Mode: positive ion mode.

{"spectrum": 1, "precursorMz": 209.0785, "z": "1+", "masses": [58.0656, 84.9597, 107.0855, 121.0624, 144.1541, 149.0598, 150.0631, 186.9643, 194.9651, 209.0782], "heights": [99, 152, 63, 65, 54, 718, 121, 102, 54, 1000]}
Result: Main product ions: 149.0598 C9H9O2+, 121.0624 C6H10NaO+, 107.0855 C8H11+. Tentative composition C9H14NaO4+. RT = 0.3 min

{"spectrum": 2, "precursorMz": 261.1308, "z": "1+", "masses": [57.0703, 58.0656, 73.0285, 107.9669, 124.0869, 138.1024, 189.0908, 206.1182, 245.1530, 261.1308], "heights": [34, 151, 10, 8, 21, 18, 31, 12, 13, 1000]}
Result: Composition C10H22NaO6+; not identified further. This ion alone may not settle the call. RT = 11.8 min

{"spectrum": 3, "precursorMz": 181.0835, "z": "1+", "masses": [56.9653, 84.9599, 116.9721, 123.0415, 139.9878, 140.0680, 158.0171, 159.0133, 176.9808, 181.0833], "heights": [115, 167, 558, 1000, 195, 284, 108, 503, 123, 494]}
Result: Tentative composition C8H14NaO3+. The call may need more than this one scan. Much of the strong signal is not assigned to this ion. RT = 0.3 min

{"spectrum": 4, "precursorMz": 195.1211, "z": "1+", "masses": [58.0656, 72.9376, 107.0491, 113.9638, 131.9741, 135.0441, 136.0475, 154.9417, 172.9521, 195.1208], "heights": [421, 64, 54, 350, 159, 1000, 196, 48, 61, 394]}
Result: [M]+ of C11H16NO2; best candidate, uncertain: (4-carboxyphenyl)methyl-trimethylazanium, C[N+](C)(C)Cc1ccc(C(=O)O)cc1. The selected precursor is its M+1 isotope peak. RT = 2.6 min

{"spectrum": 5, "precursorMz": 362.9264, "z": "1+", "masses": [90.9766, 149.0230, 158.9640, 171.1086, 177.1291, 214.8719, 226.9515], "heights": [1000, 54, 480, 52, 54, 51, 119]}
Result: Reads as salt cluster ion (C5H5O10Na6+). RT = 9.2 min

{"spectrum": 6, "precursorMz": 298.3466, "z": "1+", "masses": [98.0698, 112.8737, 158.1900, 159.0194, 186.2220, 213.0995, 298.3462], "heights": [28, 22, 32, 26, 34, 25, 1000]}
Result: Composition C20H44N+; not identified further. RT = 11.8 min

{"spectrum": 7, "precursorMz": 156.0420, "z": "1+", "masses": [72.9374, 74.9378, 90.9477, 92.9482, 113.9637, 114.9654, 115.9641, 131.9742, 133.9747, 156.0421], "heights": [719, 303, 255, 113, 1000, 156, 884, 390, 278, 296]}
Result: Likely inorganic or metal-containing ion. A better scan would help confirm this. RT = 12.2 min

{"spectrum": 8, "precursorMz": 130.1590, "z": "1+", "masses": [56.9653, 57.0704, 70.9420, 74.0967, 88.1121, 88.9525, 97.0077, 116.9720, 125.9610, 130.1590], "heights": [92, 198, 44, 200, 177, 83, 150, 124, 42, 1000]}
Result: Mass differences fit C3H6 to 88.1121, C4H8 to 74.0967. Composition C8H20N+; not identified further. RT = 0.3 min

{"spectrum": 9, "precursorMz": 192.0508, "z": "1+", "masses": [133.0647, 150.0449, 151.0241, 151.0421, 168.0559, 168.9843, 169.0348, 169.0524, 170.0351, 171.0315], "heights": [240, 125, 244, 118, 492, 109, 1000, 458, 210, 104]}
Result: Unassigned. RT = 2.9 min

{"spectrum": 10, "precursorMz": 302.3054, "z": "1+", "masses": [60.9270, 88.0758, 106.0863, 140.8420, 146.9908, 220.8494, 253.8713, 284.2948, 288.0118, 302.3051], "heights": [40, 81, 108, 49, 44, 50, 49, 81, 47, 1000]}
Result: Mass differences fit H2O to 284.2948. Composition C18H40NO2+; not identified further. RT = 5.7 min

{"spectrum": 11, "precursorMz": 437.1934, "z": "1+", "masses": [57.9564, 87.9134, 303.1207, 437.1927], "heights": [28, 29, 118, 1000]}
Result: Tentative composition C24H30NaO6+. RT = 5.9 min.
Ranked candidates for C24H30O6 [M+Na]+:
  Dimethyldibenzylidene sorbitol, Cc1ccc(C2OC3COC(c4ccc(C)c(C)c4)OC3C(C(O)CO)O2)cc1C 0.14
  Eplerenone, COC(=O)C1CC2=CC(=O)CCC2(C)C23OC2CC2(C)C(CCC24CCC(=O)O4)C13 0.03
  CCc1ccc(C2OC3COC(c4ccc(CC)cc4)OC3C(C(O)CO)O2)cc1 0.03
  none of these 0.80

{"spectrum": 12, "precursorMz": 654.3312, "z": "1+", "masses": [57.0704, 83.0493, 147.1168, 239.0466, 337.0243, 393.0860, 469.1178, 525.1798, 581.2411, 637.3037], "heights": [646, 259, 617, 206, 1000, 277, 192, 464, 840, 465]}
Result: Mass differences fit NH3 to 637.3037. Peaks explained: 581.2411 C29H43O8P2+, 337.0243 C11H15O8P2+, 57.0704 C4H9+. Tentative composition C33H54NO8P2+. RT = 8.1 min.
Ranked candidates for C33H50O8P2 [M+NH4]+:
  CC(C)(C)c1ccc(OP2(=O)OCC3(CO2)COP(=O)(Oc2ccc(C(C)(C)C)cc2C(C)(C)C)OC3)c(C(C)(C)C)c1 0.51
  none of these 0.49

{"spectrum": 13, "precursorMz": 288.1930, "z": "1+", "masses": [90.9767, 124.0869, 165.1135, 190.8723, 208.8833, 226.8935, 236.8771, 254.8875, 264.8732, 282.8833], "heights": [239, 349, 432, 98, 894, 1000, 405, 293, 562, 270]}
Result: Likely inorganic or metal-containing ion. RT = 11.9 min

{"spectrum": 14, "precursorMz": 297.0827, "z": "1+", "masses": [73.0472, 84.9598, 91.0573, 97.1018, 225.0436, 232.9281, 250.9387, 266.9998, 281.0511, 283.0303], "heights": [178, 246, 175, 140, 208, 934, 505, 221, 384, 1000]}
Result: Reads as iron adduct ion (FeC10H25O4S+). RT = 5.9 min

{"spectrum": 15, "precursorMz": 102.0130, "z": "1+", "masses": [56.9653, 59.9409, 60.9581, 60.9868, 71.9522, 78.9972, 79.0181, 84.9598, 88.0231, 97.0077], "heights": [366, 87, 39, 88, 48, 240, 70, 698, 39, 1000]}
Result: Likely inorganic or metal-containing ion. RT = 12.4 min

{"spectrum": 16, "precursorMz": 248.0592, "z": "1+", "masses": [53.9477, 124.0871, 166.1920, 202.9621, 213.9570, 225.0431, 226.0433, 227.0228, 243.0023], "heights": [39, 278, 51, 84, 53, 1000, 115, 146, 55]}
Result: Likely siloxane background ion. RT = 4.7 min

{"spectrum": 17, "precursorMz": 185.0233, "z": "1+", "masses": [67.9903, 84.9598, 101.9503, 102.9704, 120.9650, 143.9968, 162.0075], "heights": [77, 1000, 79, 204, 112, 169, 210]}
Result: Likely inorganic or metal-containing ion. RT = 6.5 min

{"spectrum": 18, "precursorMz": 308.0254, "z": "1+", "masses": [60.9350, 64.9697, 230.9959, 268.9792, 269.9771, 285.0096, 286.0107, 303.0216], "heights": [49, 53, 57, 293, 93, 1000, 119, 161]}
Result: Likely siloxane background ion. RT = 10.4 min

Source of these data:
MS platform: Q Exactive
Preparation in this study: Bile acid standards analysed by reverse-phase C18 UHPLC on a Thermo Q Exactive in positive electrospray mode with MS/MS; sulfadimethoxine internal standard.
Run type: standard
Method: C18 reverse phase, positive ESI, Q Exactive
Project: ONR Primary Bile acids
Tags: GNPS, Metabolomics, Bile acids
Repository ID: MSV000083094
